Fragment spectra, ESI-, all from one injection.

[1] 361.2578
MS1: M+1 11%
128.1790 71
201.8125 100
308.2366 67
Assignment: Tentative composition C19H37O6-. A better scan would help confirm this. Much of the strong signal is not assigned to this ion. RT 100 s. CE 30.

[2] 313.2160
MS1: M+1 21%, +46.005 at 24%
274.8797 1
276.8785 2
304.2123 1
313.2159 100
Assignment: Tentative composition C21H29O2-. A better scan would help confirm this. RT 92 s. CE 30.

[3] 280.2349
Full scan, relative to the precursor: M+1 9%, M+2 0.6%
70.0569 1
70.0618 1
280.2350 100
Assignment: Tentative composition C18H31O2-. What was isolated is the M+1 isotope of that ion. RT 116 s. CE 30.

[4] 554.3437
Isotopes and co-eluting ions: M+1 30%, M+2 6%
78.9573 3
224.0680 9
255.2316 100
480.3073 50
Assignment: Probably LPC 16:0, C24H50NO7P, as [M+CH3COO]-. RT 85 s. CE 30.
Peaks: 480.3073: C23H47NO7P- (loss of C3H6O2); 255.2316: C16H31O2-; 224.0680: C7H15NO5P-

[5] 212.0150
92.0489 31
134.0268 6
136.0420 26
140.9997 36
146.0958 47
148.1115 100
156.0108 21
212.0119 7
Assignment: Not annotated. The spectrum may be mixed. RT 95 s. CE 30.

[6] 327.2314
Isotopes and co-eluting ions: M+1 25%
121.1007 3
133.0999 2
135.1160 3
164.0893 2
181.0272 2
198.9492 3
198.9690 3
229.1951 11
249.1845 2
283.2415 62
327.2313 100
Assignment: Tentatively the lipid FA 22:6 (C22H32O2, [M-H]-). RT 97 s. CE 30.
Peaks: 327.2313: precursor; 283.2415: C21H31- (loss of CO2); 229.1951: C17H25- (loss of C5H6O2); 121.1007: C9H13-

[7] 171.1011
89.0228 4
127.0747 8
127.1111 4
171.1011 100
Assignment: Tentative composition C9H15O3-. RT 92 s. CE 30.
Peaks: 171.1011: precursor; 127.1111: C8H15O- (loss of CO2); 127.0747: C7H11O2- (loss of C2H4O)

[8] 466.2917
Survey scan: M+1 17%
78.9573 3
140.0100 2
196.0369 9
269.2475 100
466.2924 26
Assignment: Tentatively the lipid LPE 17:0 (C22H46NO7P, [M-H]-). RT 107 s. CE 30.
Peaks: 466.2924: precursor; 269.2475: C17H33O2-; 196.0369: C5H11NO5P-

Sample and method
Species: Homo sapiens
MS platform: Thermo Q Exactive Plus Orbitrap
Preparation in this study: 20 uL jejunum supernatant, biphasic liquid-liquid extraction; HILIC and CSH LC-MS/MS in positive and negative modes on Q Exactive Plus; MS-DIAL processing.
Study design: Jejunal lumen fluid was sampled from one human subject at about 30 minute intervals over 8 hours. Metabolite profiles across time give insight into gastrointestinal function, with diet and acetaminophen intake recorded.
Material: jejunum lumen supernatant
Method: CSH, negative mode
Time: time point 7
Sample metadata: factor: Time point 7
Title: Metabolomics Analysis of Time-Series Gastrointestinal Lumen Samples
